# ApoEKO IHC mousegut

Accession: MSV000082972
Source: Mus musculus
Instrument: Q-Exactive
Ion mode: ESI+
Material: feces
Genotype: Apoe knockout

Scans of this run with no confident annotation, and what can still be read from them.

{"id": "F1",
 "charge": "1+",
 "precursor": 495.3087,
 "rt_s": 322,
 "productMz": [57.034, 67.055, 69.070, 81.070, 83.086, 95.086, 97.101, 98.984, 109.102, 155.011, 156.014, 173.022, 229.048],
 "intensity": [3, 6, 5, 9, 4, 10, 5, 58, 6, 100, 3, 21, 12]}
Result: C24H48O8P+; most likely C24H47O8P as [M+H]+. No structure assigned. Class: Glycerophospholipids. Confidence 0.99.
Peak formulas, by exact mass: 67.055 C5H7+ | 69.070 C5H9+ | 81.070 C6H9+ | 83.086 C6H11+ | 95.086 C7H11+ | 97.101 C7H13+ | 98.984 H4O4P+ | 109.102 C8H13+ | 155.011 C3H8O5P+ | 173.022 C3H10O6P+ | 229.048 C6H14O7P+

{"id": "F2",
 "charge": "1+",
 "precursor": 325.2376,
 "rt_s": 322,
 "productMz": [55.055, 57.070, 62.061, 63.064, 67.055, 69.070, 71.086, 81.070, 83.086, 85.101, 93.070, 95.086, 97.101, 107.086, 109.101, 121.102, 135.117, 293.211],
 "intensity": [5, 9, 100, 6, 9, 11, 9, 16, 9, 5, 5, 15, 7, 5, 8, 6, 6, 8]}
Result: The ion is C19H33O4+. A better scan would help confirm this. Much of the strong signal is not assigned to this ion.

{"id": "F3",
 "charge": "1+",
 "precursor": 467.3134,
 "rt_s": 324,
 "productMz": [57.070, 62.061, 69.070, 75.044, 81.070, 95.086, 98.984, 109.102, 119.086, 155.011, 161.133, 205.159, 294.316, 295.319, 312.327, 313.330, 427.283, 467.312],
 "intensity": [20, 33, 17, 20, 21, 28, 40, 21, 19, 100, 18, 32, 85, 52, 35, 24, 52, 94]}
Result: Low-mass fragments fit 161.133 C12H17+, 119.086 C9H11+, 109.102 C8H13+, 95.086 C7H11+, 81.070 C6H9+, 75.044 C3H7O2+, 69.070 C5H9+, 62.061 C2H8NO+, 57.070 C4H9+.

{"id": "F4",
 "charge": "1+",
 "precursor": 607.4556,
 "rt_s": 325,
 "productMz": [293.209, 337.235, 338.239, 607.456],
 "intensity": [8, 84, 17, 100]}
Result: Tentative composition C34H64NaO7+.
Peak formulas, by exact mass: 293.209 C16H30NaO3+ | 337.235 C18H34NaO4+ | 607.456 precursor

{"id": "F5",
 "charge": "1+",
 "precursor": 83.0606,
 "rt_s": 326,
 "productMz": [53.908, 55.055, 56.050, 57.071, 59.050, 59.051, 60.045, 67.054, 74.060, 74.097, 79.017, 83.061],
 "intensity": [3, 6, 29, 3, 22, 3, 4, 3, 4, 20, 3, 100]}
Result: Tentatively Fomepizole, Cc1cn[nH]c1 (C4H6N2, [M+H]+).

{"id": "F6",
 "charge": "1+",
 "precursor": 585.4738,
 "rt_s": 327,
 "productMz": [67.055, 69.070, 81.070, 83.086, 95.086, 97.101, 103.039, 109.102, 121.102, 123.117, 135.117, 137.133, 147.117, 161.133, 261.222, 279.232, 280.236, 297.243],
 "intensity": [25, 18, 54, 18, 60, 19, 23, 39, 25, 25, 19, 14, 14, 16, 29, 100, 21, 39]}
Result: Tentative composition C34H65O7+.
Peak formulas, by exact mass: 67.055 C5H7+ | 69.070 C5H9+ | 81.070 C6H9+ | 83.086 C6H11+ | 95.086 C7H11+ | 97.101 C7H13+ | 103.039 C4H7O3+ | 109.102 C8H13+ | 121.102 C9H13+ | 123.117 C9H15+ | 135.117 C10H15+ | 137.133 C10H17+ | 147.117 C11H15+ | 161.133 C12H17+ | 261.222 C18H29O+ | 279.232 C18H31O2+ | 297.243 C18H33O3+

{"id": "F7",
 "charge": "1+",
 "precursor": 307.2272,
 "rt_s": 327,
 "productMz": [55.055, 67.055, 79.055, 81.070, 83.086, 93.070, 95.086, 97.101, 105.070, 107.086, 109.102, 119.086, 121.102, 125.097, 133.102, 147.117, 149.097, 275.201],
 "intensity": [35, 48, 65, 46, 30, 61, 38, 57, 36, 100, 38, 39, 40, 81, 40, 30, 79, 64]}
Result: Tentatively the lipid FA 18:4;O methyl ester (C19H30O3, [M+H]+). Confidence 0.50.
Peak formulas, by exact mass: 55.055 C4H7+ | 67.055 C5H7+ | 79.055 C6H7+ | 81.070 C6H9+ | 83.086 C6H11+ | 93.070 C7H9+ | 95.086 C7H11+ | 97.101 C7H13+ | 105.070 C8H9+ | 107.086 C8H11+ | 109.102 C8H13+ | 119.086 C9H11+ | 121.102 C9H13+ | 125.097 C8H13O+ | 133.102 C10H13+ | 147.117 C11H15+ | 149.097 C10H13O+ | 275.201 C18H27O2+ (loss of CH4O)

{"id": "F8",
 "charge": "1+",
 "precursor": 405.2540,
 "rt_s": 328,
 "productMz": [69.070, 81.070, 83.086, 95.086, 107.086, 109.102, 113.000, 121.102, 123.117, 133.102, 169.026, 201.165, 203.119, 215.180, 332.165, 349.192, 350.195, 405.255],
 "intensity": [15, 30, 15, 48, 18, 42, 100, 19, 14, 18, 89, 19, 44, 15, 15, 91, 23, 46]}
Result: Precursor loses C4H8 to 349.192. Low-mass fragments fit 133.102 C10H13+, 123.117 C9H15+, 121.102 C9H13+, 109.102 C8H13+, 107.086 C8H11+, 95.086 C7H11+, 83.086 C6H11+, 81.070 C6H9+, 69.070 C5H9+.
